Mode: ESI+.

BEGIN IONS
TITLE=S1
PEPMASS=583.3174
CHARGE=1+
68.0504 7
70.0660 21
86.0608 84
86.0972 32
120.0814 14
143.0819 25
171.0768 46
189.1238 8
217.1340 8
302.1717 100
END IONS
Small ions: 171.0768 C7H11N2O3+, 143.0819 C6H11N2O2+, 120.0814 C8H10N+, 86.0972 C5H12N+, 86.0608 C4H8NO+, 70.0660 C4H8N+. Often a marker: 86.0972 (leucine or isoleucine immonium), 70.0660 (proline immonium); isomers are possible. It comes off at 5.9 min.

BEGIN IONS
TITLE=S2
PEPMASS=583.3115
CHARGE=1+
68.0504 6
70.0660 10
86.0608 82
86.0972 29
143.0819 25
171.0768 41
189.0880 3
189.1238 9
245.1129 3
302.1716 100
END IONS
Ion formula probably C26H43N6O9+. Confidence 0.80. It comes off at 5.9 min.
Assigned peaks: 68.0504: C4H6N+; 70.0660: C4H8N+; 86.0608: C4H8NO+; 86.0972: C5H12N+; 143.0819: C6H11N2O2+; 171.0768: C7H11N2O3+; 189.1238: C8H17N2O3+; 302.1716: C13H24N3O5+

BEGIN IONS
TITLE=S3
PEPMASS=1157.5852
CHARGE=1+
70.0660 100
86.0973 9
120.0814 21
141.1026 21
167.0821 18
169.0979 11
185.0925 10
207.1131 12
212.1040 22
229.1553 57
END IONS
Ion formula probably C53H81N12O17+. Confidence 0.63. It comes off at 5.9 min.
Assigned peaks: 70.0660: C4H8N+; 86.0973: C5H12N+; 120.0814: C8H10N+; 141.1026: C7H13N2O+; 167.0821: C8H11N2O2+; 169.0979: C8H13N2O2+; 185.0925: C8H13N2O3+; 207.1131: C11H15N2O2+; 212.1040: C9H14N3O3+; 229.1553: C11H21N2O3+

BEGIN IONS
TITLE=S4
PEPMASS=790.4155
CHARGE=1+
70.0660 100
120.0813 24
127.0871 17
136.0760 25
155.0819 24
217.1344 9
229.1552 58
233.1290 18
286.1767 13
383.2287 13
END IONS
[M+H]+ of C41H55N7O9; a weak lead is CCC(C)C(NC(=O)C1CCCN1C(=O)CNC(=O)C1CCCN1C(=O)C(Cc1ccccc1)NC(=O)C1CCCN1C(=O)C(N)Cc1ccc(O)cc1)C(=O)O or something close to it. Confidence 0.70. It comes off at 6.0 min.
Structure candidates for C41H55N7O9 [M+H]+, most likely first: CCC(C)C(NC(=O)C1CCCN1C(=O)CNC(=O)C1CCCN1C(=O)C(Cc1ccccc1)NC(=O)C1CCCN1C(=O)C(N)Cc1ccc(O)cc1)C(=O)O, p=70%; CC(C)CC(NC(=O)C1CCCN1C(=O)CNC(=O)C1CCCN1C(=O)C(Cc1ccccc1)NC(=O)C1CCCN1C(=O)C(N)Cc1ccc(O)cc1)C(=O)O (in silico), p=3%; something else, p=27%
Assigned peaks: 70.0660: C4H8N+; 120.0813: C8H10N+; 127.0871: C6H11N2O+; 136.0760: C8H10NO+; 155.0819: C7H11N2O2+; 217.1344: C13H17N2O+; 229.1552: C11H21N2O3+; 233.1290: C13H17N2O2+; 286.1767: C13H24N3O4+

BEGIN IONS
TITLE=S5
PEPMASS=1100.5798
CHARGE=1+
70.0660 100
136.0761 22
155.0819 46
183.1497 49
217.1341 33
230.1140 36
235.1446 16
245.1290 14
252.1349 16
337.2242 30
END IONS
[M+H]+ of C55H77N11O13; a weak lead is CCC(C)C(NC(=O)C1CCCN1C(=O)CNC(=O)C1CCCN1C(=O)C(Cc1ccccc1)NC(=O)C1CCCN1C(=O)C(Cc1ccc(O)cc1)NC(=O)C(N)C(C)C)C(=O)N1CCCC1C(=O)NC(CC(N)=O)C(=O)O or something close to it. Likely class: Carboxylic acids and derivatives. Confidence 0.56. It comes off at 6.0 min.
Structure candidates for C55H77N11O13 [M+H]+, most likely first: CCC(C)C(NC(=O)C1CCCN1C(=O)CNC(=O)C1CCCN1C(=O)C(Cc1ccccc1)NC(=O)C1CCCN1C(=O)C(Cc1ccc(O)cc1)NC(=O)C(N)C(C)C)C(=O)N1CCCC1C(=O)NC(CC(N)=O)C(=O)O, p=56%; something else, p=44%
Assigned peaks: 70.0660: C4H8N+; 136.0761: C8H10NO+; 155.0819: C7H11N2O2+; 183.1497: C10H19N2O+; 217.1341: C13H17N2O+; 230.1140: C9H16N3O4+; 235.1446: C13H19N2O2+; 245.1290: C14H17N2O2+; 252.1349: C12H18N3O3+

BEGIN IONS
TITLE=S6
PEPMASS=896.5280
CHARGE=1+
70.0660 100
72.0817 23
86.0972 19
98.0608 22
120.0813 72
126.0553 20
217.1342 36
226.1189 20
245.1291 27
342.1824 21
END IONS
Ion formula probably C45H70N9O10+. Likely class: Carboxylic acids and derivatives. Confidence 0.76. It comes off at 6.0 min.
Assigned peaks: 70.0660: C4H8N+; 72.0817: C4H10N+; 86.0972: C5H12N+; 98.0608: C5H8NO+; 120.0813: C8H10N+; 126.0553: C6H8NO2+; 217.1342: C13H17N2O+; 226.1189: C10H16N3O3+; 245.1291: C14H17N2O2+; 342.1824: C19H24N3O3+

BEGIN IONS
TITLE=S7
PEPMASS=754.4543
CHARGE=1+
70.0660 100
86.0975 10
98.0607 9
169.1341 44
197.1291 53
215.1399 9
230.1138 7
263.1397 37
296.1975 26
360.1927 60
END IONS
Ion formula probably C39H60N7O8+. This scan alone may not settle the call. Confidence 0.80. It comes off at 6.0 min.
Assigned peaks: 70.0660: C4H8N+; 86.0975: C5H12N+; 98.0607: C5H8NO+; 169.1341: C9H17N2O+; 197.1291: C10H17N2O2+; 215.1399: C10H19N2O3+; 230.1138: C9H16N3O4+; 263.1397: C14H19N2O3+; 296.1975: C15H26N3O3+; 360.1927: C19H26N3O4+

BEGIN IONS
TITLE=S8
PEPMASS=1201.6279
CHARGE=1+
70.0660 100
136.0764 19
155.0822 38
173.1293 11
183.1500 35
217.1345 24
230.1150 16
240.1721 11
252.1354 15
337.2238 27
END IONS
[M+H]+ of C59H84N12O15; a weak lead is CCC(C)C(NC(=O)C1CCCN1C(=O)CNC(=O)C1CCCN1C(=O)C(Cc1ccccc1)NC(=O)C1CCCN1C(=O)C(N)Cc1ccc(O)cc1)C(=O)N1CCCC1C(=O)NC(CC(N)=O)C(=O)NC(CO)C(=O)NC(CC(C)C)C(=O)O or something close to it. Confidence 0.52. It comes off at 6.0 min.
Assigned peaks: 70.0660: C4H8N+; 136.0764: C8H10NO+; 155.0822: C7H11N2O2+; 173.1293: C8H17N2O2+; 183.1500: C10H19N2O+; 217.1345: C13H17N2O+; 240.1721: C12H22N3O2+; 252.1354: C12H18N3O3+

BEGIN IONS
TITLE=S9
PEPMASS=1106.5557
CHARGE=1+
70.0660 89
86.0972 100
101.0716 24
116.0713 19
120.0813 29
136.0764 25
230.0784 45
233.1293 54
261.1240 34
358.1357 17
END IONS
Likely formula C53H75N11O15 ([M+H]+, ion C53H76N11O15+). Confidence 0.71. It comes off at 6.0 min.
Assigned peaks: 70.0660: C4H8N+; 86.0972: C5H12N+; 101.0716: C4H9N2O+; 116.0713: C5H10NO2+; 120.0813: C8H10N+; 136.0764: C8H10NO+; 233.1293: C13H17N2O2+; 261.1240: C14H17N2O3+

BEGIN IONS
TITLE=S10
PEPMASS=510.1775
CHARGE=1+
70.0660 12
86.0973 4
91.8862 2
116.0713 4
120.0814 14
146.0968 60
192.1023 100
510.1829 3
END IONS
Candidate ion formulas, none certain: C27H28NO9+, score 0.85. If C27H28NO9+: peaks explained: 192.1023 C11H14NO2+, 146.0968 C10H12N+, 120.0814 C8H10N+, 86.0973 C5H12N+, 70.0660 C4H8N+. It comes off at 6.0 min.

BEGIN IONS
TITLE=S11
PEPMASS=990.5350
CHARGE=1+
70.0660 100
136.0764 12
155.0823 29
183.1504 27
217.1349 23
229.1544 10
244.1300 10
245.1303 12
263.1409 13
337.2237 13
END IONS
Likely formula C50H71N9O12 ([M+H]+, ion C50H72N9O12+). Likely class: Carboxylic acids and derivatives. Confidence 0.88. It comes off at 6.0 min.
Assigned peaks: 70.0660: C4H8N+; 136.0764: C8H10NO+; 155.0823: C7H11N2O2+; 183.1504: C10H19N2O+; 217.1349: C13H17N2O+; 244.1300: C10H18N3O4+; 263.1409: C14H19N2O3+

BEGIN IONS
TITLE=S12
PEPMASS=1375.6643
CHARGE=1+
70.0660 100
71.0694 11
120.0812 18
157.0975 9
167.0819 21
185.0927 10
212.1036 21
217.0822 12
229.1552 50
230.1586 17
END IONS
Small ions: 167.0819 C8H11N2O2+, 157.0975 C7H13N2O2+, 120.0812 C8H10N+, 70.0660 C4H8N+. Often a marker: 120.0812 (phenylalanine immonium), 70.0660 (proline immonium); isomers are possible. It comes off at 6.1 min.

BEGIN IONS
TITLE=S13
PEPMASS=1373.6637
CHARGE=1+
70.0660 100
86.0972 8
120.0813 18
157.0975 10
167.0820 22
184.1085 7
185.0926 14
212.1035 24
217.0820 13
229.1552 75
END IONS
Small ions: 167.0820 C8H11N2O2+, 157.0975 C7H13N2O2+, 120.0813 C8H10N+, 86.0972 C5H12N+, 70.0660 C4H8N+. Often a marker: 120.0813 (phenylalanine immonium), 70.0660 (proline immonium); isomers are possible. It comes off at 6.1 min.

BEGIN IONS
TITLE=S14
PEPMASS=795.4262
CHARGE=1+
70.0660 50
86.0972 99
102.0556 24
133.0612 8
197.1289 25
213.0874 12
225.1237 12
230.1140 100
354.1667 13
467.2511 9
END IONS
Likely formula C36H58N8O12 ([M+H]+, ion C36H59N8O12+). Confidence 0.89. It comes off at 6.1 min.
Assigned peaks: 70.0660: C4H8N+; 86.0972: C5H12N+; 102.0556: C4H8NO2+; 133.0612: C4H9N2O3+; 197.1289: C10H17N2O2+; 213.0874: C9H13N2O4+; 225.1237: C11H17N2O3+; 230.1140: C9H16N3O4+; 354.1667: C16H24N3O6+

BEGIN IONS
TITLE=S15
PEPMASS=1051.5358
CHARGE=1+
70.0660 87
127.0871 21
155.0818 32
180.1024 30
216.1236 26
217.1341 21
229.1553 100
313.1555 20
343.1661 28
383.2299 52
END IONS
Ion formula probably C52H75N8O15+. Likely class: Carboxylic acids and derivatives. Confidence 0.81. It comes off at 6.1 min.
Assigned peaks: 70.0660: C4H8N+; 127.0871: C6H11N2O+; 155.0818: C7H11N2O2+; 180.1024: C10H14NO2+; 216.1236: C10H18NO4+; 217.1341: C13H17N2O+; 229.1553: C11H21N2O3+; 313.1555: C18H21N2O3+; 343.1661: C19H23N2O4+

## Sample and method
Sample origin: Bacteroides thetaiotaomicron
MS platform: Q Exactive
Time: 24 h
Method: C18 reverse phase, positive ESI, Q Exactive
Treatment: chemical mixture added
Extract: methanol-water 1:1
Strain: VPI-5482
Study: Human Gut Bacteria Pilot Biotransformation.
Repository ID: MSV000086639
